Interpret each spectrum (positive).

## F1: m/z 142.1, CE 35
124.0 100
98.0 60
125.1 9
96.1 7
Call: The ion is C6H12N3O+. A better scan would help confirm this. Retention time: 15.3 min.

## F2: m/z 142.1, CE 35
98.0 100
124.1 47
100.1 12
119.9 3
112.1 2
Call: C6H12N3O+; most likely C6H11N3O as [M+H]+. No structure assigned. A better scan would help confirm this. Retention time: 15.3 min.
Possible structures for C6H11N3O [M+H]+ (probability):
  Histidinol, NC(CO)Cc1c[nH]cn1 (0.26)
  2-(5-amino-3-methylpyrazol-1-yl)ethanol, Cc1cc(N)n(CCO)n1 (0.04)
  something else (0.70)

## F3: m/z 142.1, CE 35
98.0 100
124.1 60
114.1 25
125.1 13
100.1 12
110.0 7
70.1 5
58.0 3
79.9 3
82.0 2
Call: The ion is C6H12N3O+. A better scan would help confirm this. Retention time: 15.3 min.

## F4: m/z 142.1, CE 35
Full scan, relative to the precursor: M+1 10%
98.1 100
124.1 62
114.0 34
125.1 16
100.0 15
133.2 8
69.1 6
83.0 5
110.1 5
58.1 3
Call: The ion is C6H12N3O+. A better scan would help confirm this. Retention time: 15.4 min.

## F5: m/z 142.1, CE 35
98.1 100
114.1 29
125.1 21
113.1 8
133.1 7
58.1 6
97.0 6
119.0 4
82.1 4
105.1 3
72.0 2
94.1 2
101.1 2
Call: The ion is C6H12N3O+. A better scan would help confirm this. Retention time: 15.4 min.

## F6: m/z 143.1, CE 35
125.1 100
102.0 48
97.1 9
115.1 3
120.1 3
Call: Ion formula probably C7H15N2O+. Retention time: 15.7 min.

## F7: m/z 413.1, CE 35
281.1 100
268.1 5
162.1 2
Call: Tentatively N6-Threonylcarbamoyladenosine, CC(O)C(NC(=O)Nc1ncnc2c1ncn2C1OC(CO)C(O)C1O)C(=O)O (C15H20N6O8, [M+H]+). A better scan would help confirm this. Retention time: 15.8 min.
Possible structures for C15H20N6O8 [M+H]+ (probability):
  N6-Threonylcarbamoyladenosine, CC(O)C(NC(=O)Nc1ncnc2c1ncn2C1OC(CO)C(O)C1O)C(=O)O (0.55)
  something else (0.45)

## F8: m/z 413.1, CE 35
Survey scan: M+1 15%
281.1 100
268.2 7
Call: Tentatively N6-Threonylcarbamoyladenosine, CC(O)C(NC(=O)Nc1ncnc2c1ncn2C1OC(CO)C(O)C1O)C(=O)O (C15H20N6O8, [M+H]+). A better scan would help confirm this. Retention time: 15.9 min.
Possible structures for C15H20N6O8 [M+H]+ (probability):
  N6-Threonylcarbamoyladenosine, CC(O)C(NC(=O)Nc1ncnc2c1ncn2C1OC(CO)C(O)C1O)C(=O)O (0.55)
  something else (0.45)

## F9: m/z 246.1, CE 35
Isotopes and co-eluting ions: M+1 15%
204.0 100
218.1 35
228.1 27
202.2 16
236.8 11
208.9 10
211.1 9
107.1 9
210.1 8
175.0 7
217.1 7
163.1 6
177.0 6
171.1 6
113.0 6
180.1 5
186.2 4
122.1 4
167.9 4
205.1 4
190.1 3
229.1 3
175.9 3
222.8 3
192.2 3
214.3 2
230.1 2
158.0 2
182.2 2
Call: Ion formula probably C13H16N3O2+. A better scan would help confirm this. Retention time: 16.4 min.

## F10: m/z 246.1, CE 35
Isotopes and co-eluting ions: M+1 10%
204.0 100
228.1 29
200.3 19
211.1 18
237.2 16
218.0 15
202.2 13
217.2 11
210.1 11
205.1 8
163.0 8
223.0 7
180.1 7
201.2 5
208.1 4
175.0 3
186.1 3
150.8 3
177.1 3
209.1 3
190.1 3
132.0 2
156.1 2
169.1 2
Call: Ion formula probably C13H16N3O2+. A better scan would help confirm this. Retention time: 16.5 min.

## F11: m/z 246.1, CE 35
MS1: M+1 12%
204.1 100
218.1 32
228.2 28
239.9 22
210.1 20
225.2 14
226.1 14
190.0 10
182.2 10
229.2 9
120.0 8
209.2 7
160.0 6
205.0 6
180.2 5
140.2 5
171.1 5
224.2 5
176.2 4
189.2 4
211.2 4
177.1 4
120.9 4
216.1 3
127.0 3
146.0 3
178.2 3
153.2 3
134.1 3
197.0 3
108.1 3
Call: Ion formula probably C13H16N3O2+. A better scan would help confirm this. Retention time: 16.5 min.

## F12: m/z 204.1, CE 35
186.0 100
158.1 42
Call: Ion formula probably C8H14NO5+. Retention time: 17.0 min.

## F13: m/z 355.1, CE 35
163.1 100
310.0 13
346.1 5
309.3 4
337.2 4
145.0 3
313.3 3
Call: The ion is C16H19O9+. A better scan would help confirm this. Retention time: 17.7 min.

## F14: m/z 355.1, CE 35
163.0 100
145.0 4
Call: The ion is C16H19O9+. A better scan would help confirm this. Retention time: 17.8 min.

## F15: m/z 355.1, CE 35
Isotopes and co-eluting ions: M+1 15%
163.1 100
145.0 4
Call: The ion is C16H19O9+. A better scan would help confirm this. Retention time: 17.8 min.

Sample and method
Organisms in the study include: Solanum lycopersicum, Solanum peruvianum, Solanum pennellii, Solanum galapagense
Mass spectrometer: LTQ-FT (Thermo Fisher Scientific)
This injection: cultivar: LA3858; organism: Solanum peruvianum; tissue: fruit
Dataset: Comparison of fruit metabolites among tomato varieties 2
